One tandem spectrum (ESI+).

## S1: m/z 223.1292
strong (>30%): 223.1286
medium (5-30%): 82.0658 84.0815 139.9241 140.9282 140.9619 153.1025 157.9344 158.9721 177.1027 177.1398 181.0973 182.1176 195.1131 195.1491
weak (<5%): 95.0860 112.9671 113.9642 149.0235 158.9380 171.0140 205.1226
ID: Small ions: 95.0860 C7H11+, 84.0815 C5H10N+. Commonly read as 84.0815 (lysine or pipecolate immonium), though other structures fit. No formula scored well. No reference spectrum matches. RT = 310 s

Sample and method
Mass spectrometer: Q Exactive
Medium: iron-free medium
Run type: medium control
Extract: PPL SPE, acidified to pH 2
Method: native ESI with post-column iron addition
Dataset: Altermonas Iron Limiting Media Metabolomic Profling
